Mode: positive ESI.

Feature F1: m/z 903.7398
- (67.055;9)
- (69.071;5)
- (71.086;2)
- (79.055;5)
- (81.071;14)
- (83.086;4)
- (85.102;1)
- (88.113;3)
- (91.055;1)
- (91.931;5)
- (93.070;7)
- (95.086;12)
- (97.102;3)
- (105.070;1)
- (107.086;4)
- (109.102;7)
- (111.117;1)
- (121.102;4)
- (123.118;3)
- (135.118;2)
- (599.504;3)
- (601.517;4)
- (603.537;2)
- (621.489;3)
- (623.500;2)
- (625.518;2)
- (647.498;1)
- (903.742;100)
C57H100NaO6+; most likely C57H100O6 as [M+Na]+. No structure assigned. Likely class: Glycerolipids. Retention time: 16.3 min.
Fragment ions: m/z 903.742 precursor | m/z 623.500 C39H68NaO4+ | m/z 601.517 C37H70NaO4+ | m/z 135.118 C10H15+ | m/z 123.118 C9H15+ | m/z 121.102 C9H13+ | m/z 111.117 C8H15+ | m/z 109.102 C8H13+ | m/z 107.086 C8H11+ | m/z 105.070 C8H9+ | m/z 97.102 C7H13+ | m/z 95.086 C7H11+ | m/z 93.070 C7H9+ | m/z 91.055 C7H7+ | m/z 85.102 C6H13+ | m/z 83.086 C6H11+ | m/z 81.071 C6H9+ | m/z 79.055 C6H7+ | m/z 71.086 C5H11+ | m/z 69.071 C5H9+ | m/z 67.055 C5H7+

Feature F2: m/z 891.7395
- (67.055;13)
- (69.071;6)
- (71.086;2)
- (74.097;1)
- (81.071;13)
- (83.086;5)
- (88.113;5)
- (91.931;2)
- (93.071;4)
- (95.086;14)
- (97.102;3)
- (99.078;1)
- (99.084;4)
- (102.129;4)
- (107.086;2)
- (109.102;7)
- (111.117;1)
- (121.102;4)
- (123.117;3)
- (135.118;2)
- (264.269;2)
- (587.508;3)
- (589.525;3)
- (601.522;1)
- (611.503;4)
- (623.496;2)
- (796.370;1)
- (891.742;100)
Best ion formula, uncertain: C56H100NaO6+. Retention time: 16.3 min.
Fragment ions: m/z 891.742 precursor | m/z 589.525 C38H69O4+ | m/z 135.118 C10H15+ | m/z 123.117 C9H15+ | m/z 121.102 C9H13+ | m/z 111.117 C8H15+ | m/z 109.102 C8H13+ | m/z 107.086 C8H11+ | m/z 97.102 C7H13+ | m/z 95.086 C7H11+ | m/z 93.071 C7H9+ | m/z 83.086 C6H11+ | m/z 81.071 C6H9+ | m/z 71.086 C5H11+ | m/z 69.071 C5H9+ | m/z 67.055 C5H7+

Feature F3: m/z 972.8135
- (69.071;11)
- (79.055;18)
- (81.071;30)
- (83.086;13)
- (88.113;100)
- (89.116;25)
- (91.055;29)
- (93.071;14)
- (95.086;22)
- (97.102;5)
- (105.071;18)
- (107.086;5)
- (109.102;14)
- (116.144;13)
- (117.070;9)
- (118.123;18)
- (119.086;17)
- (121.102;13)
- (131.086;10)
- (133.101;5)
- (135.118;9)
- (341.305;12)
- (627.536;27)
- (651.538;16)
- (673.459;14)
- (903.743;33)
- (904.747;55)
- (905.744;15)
Best ion formula, uncertain: C58H111NNaO8+. Another ion of the same compound would help confirm this. Retention time: 16.2 min.
Fragment ions: m/z 627.536 C39H72NaO4+ | m/z 341.305 C21H41O3+ | m/z 135.118 C10H15+ | m/z 133.101 C10H13+ | m/z 131.086 C10H11+ | m/z 121.102 C9H13+ | m/z 119.086 C9H11+ | m/z 118.123 C6H16NO+ | m/z 117.070 C9H9+ | m/z 116.144 C7H18N+ | m/z 109.102 C8H13+ | m/z 107.086 C8H11+ | m/z 105.071 C8H9+ | m/z 97.102 C7H13+ | m/z 95.086 C7H11+ | m/z 93.071 C7H9+ | m/z 91.055 C7H7+ | m/z 88.113 C5H14N+ | m/z 83.086 C6H11+ | m/z 81.071 C6H9+ | m/z 79.055 C6H7+ | m/z 69.071 C5H9+

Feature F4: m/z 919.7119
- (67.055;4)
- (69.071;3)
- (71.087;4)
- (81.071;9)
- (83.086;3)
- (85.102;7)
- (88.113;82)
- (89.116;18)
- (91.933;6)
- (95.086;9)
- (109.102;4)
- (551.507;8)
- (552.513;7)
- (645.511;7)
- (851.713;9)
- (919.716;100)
The ion is C57H100KO6+. Another ion of the same compound would help confirm this. Retention time: 16.2 min.

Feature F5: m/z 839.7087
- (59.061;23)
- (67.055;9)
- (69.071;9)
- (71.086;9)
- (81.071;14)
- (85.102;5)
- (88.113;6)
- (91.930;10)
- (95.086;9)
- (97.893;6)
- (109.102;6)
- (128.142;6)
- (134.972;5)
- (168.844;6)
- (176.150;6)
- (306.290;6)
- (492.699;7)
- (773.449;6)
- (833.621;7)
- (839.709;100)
The ion is C52H96NaO6+. This scan alone may not settle the call. Retention time: 16.3 min.

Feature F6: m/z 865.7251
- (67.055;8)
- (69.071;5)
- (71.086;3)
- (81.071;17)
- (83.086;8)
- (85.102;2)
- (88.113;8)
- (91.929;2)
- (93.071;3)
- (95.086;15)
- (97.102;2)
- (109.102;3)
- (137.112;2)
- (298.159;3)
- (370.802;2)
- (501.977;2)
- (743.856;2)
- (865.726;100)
C54H98NaO6+; most likely C54H98O6 as [M+Na]+. No structure assigned. Likely class: Glycerolipids. Retention time: 16.3 min.
Fragment ions: m/z 865.726 precursor | m/z 298.159 C19H22O3+• | m/z 109.102 C8H13+ | m/z 97.102 C7H13+ | m/z 95.086 C7H11+ | m/z 93.071 C7H9+ | m/z 85.102 C6H13+ | m/z 83.086 C6H11+ | m/z 81.071 C6H9+ | m/z 71.086 C5H11+ | m/z 69.071 C5H9+ | m/z 67.055 C5H7+

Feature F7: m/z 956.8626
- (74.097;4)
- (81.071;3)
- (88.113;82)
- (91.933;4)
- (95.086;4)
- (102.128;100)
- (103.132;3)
Best ion formula, uncertain: C61H114NO6+. This scan alone may not settle the call. Retention time: 16.3 min.

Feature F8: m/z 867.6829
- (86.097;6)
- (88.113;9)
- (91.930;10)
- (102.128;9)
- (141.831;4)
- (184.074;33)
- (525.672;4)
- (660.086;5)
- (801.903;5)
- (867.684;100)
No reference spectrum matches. No confident formula. Low-mass fragments fit 102.128 C6H16N+, 88.113 C5H14N+, 86.097 C5H12N+. Retention time: 16.1 min.

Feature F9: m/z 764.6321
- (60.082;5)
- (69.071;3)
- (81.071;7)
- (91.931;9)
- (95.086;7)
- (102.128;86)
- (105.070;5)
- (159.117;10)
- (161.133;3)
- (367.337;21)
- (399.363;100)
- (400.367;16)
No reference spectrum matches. No confident formula. Low-mass fragments fit 159.117 C12H15+, 102.128 C6H16N+, 95.086 C7H11+, 81.071 C6H9+. Retention time: 16.2 min.

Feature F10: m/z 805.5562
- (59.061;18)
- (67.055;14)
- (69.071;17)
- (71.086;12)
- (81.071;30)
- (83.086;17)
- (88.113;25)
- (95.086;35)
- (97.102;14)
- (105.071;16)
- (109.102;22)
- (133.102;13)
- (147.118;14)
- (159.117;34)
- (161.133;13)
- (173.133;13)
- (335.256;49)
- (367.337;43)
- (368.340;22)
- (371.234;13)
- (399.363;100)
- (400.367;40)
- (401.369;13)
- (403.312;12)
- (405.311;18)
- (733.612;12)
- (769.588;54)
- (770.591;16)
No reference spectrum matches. No confident formula. Low-mass fragments fit 159.117 C12H15+, 147.118 C11H15+, 133.102 C10H13+, 109.102 C8H13+, 105.071 C8H9+, 97.102 C7H13+, 95.086 C7H11+, 88.113 C5H14N+, 83.086 C6H11+, 81.071 C6H9+, 71.086 C5H11+, 69.071 C5H9+, 67.055 C5H7+, 59.061 C2H7N2+. Retention time: 16.1 min.

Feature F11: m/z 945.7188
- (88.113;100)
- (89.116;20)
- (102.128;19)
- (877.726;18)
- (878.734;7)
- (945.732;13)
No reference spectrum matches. No confident formula. Low-mass fragments fit 102.128 C6H16N+, 88.113 C5H14N+. Retention time: 16.3 min.

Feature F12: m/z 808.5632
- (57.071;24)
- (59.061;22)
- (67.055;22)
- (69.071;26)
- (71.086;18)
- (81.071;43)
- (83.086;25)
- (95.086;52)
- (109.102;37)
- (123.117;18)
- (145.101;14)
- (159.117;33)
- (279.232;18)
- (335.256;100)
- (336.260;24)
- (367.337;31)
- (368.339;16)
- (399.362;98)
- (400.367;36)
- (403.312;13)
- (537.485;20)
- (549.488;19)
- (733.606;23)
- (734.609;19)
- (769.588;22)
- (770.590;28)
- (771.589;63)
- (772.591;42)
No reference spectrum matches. No confident formula. Mass differences fit HCl to 772.591. Low-mass fragments fit 123.117 C9H15+, 109.102 C8H13+, 95.086 C7H11+, 83.086 C6H11+, 81.071 C6H9+, 71.086 C5H11+, 69.071 C5H9+, 67.055 C5H7+, 59.061 C2H7N2+, 57.071 C4H9+. Retention time: 16.2 min.

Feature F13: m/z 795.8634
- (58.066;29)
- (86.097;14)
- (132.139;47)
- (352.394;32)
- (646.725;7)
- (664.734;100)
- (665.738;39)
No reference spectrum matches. No confident formula. Low-mass fragments fit 132.139 C7H18NO+, 86.097 C5H12N+, 58.066 C3H8N+. Retention time: 16.2 min.

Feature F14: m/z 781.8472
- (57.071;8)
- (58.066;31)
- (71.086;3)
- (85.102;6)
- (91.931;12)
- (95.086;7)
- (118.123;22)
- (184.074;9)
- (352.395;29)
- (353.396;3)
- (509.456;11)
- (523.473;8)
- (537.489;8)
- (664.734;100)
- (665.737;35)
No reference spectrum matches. No confident formula. Low-mass fragments fit 118.123 C6H16NO+, 95.086 C7H11+, 85.102 C6H13+, 58.066 C3H8N+, 57.071 C4H9+. Retention time: 16.3 min.

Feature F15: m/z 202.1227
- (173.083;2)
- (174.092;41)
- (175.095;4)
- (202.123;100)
Tentatively 6-ethoxy-2,4-dimethylquinoline, CCOc1ccc2nc(C)cc(C)c2c1 (C13H15NO, [M+H]+). Retention time: 16.2 min.
Fragment ions: m/z 202.123 precursor | m/z 174.092 C11H12NO+ loss of C2H4
Chance of each structure for C13H15NO [M+H]+: 6-ethoxy-2,4-dimethylquinoline, CCOc1ccc2nc(C)cc(C)c2c1, p=0.67 | none of these, p=0.33

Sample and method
Source: Homo sapiens
Acquired on: Q-Exactive
Preparation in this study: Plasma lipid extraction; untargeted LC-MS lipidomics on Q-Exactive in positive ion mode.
Material: plasma
Clinical group: normal control
Method: positive mode LC-MS, Q-Exactive
Study: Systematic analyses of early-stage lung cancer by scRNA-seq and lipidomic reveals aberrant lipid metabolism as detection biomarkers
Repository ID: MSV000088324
